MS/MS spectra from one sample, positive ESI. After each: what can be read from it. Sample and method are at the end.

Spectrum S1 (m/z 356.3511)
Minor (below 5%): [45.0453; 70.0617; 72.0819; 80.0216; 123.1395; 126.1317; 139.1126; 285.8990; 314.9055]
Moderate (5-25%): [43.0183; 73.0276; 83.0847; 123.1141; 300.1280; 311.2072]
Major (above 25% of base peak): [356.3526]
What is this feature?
Fragments with one fitting formula: 139.1126 C9H15O+, 83.0847 C6H11+, 73.0276 C3H5O2+, 43.0183 C2H3O+.

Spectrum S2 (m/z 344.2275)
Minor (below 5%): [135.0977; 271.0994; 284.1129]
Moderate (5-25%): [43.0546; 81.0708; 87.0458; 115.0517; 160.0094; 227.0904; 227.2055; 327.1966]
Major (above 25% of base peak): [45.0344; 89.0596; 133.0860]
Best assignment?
[M+NH4]+ of C14H30O8, probably heptaethylene glycol, OCCOCCOCCOCCOCCOCCOCCO. Class: Organooxygen compounds.
Peaks:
43.0546 C3H7+
45.0344 C2H5O+
81.0708 C6H9+
89.0596 C4H9O2+ from *CCOCCO
133.0860 C6H13O3+ from *CCOCCOCCO
160.0094 CH6NO8+
Ranked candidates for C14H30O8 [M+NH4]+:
heptaethylene glycol, OCCOCCOCCOCCOCCOCCOCCO, p=87%
not listed, p=13%

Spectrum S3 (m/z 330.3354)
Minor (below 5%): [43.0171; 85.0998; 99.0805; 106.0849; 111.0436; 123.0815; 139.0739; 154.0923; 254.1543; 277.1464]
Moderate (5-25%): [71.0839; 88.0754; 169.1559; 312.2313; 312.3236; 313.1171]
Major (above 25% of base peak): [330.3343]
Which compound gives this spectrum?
Mass differences fit H2O to 312.3236. Fragments with one fitting formula: 106.0849 C4H12NO2+, 88.0754 C4H10NO+, 43.0171 C2H3O+.

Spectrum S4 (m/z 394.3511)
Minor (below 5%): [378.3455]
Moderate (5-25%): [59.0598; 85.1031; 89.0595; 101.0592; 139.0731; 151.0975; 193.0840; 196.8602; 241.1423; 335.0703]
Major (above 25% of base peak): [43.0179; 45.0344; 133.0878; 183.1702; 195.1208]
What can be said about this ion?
Ion formula probably C21H48NO5+.

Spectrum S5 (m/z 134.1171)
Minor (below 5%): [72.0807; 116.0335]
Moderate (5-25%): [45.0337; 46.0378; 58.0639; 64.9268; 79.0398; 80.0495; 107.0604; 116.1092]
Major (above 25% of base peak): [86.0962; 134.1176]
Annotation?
Ion formula probably C6H16NO2+. This spectrum alone may not be enough to confirm it.
Peaks:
45.0337 C2H5O+ (C4H11NO lost)
58.0639 C3H8N+ (C3H8O2 lost)
72.0807 C4H10N+ (C2H6O2 lost)
86.0962 C5H12N+ (CH4O2 lost)
134.1176 C6H16NO2+ (precursor)

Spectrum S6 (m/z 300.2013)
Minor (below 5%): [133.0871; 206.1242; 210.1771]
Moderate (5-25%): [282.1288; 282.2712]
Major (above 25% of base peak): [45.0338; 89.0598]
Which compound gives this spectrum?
[M+NH4]+ of C12H26O7, probably Hexaethylene glycol, OCCOCCOCCOCCOCCOCCO.
Peaks:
45.0338 C2H5O+
89.0598 C4H9O2+ from *CCOCCO
Ranked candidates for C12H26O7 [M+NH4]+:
Hexaethylene glycol, OCCOCCOCCOCCOCCOCCO, p=89%
not listed, p=11%

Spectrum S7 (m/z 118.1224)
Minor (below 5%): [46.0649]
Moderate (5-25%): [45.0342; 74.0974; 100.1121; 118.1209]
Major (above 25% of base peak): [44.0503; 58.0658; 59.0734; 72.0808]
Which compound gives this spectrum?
[M+H]+ of C6H15NO, probably N,N-Diethylethanolamine, CCN(CC)CCO. Class: Organonitrogen compounds.
Peaks:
44.0503 C2H6N+ (C4H10O lost)
45.0342 C2H5O+ (C4H11N lost)
46.0649 C2H8N+ (C4H8O lost)
58.0658 C3H8N+ (C3H8O lost)
72.0808 C4H10N+ (C2H6O lost)
74.0974 C4H12N+ (C2H4O lost)
100.1121 C6H14N+ (H2O lost)
Ranked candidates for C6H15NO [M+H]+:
N,N-Diethylethanolamine, CCN(CC)CCO, p=80%
not listed, p=20%

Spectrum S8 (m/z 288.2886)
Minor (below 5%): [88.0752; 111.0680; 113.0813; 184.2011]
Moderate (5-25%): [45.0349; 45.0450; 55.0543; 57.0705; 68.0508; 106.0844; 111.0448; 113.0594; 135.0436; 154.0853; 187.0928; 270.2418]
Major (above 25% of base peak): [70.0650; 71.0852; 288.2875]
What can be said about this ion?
Composition C17H38NO2+; not identified further.

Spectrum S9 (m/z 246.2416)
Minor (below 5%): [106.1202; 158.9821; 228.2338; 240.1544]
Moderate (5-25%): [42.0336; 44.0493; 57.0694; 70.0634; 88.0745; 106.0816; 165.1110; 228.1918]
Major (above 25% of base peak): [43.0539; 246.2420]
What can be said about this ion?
Composition C14H32NO2+; not identified further. This scan alone may not settle the call.
Peaks:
42.0336 C2H4N+
43.0539 C3H7+
44.0493 C2H6N+
57.0694 C4H9+
88.0745 C4H10NO+
246.2420 C14H32NO2+ (precursor)
Ranked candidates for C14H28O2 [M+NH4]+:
Myristic acid, CCCCCCCCCCCCCC(=O)O, p=30%
Methyl tridecanoate, CCCCCCCCCCCCC(=O)OC, p=3%
not listed, p=67%

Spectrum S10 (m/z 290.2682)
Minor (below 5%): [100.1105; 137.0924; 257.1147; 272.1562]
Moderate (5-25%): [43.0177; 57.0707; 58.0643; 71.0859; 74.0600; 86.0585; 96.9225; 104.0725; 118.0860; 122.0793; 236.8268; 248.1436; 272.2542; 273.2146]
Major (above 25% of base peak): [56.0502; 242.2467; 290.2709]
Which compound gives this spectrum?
Candidate ion formulas, none certain: C16H36NO3+, score 0.84. Assuming C16H36NO3+: peaks explained: 242.2467 C15H32NO+, 118.0860 C5H12NO2+, 74.0600 C3H8NO+, 71.0859 C5H11+, 58.0643 C3H8N+, 57.0707 C4H9+, 56.0502 C3H6N+, 43.0177 C2H3O+.

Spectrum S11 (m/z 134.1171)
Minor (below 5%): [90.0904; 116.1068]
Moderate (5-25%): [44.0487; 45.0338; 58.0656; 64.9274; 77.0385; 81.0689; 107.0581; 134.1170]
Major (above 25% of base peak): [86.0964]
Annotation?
Likely formula C6H15NO2 ([M+H]+, ion C6H16NO2+).
Peaks:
44.0487 C2H6N+ (C4H10O2 lost)
45.0338 C2H5O+ (C4H11NO lost)
58.0656 C3H8N+ (C3H8O2 lost)
81.0689 C6H9+ (2 H2O + NH3 lost)
86.0964 C5H12N+ (CH4O2 lost)
90.0904 C4H12NO+ (C2H4O lost)
134.1170 C6H16NO2+ (precursor)

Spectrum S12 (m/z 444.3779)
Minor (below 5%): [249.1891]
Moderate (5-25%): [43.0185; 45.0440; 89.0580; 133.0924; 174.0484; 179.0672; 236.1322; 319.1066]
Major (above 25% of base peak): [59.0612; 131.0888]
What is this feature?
Fragments with one fitting formula: 59.0612 C2H7N2+, 43.0185 C2H3O+.

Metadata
Source: Homo sapiens
Instrument: 6545 Q-TOF LC/MS
Title: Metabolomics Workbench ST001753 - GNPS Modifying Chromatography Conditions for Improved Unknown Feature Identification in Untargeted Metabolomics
Keywords: GNPS
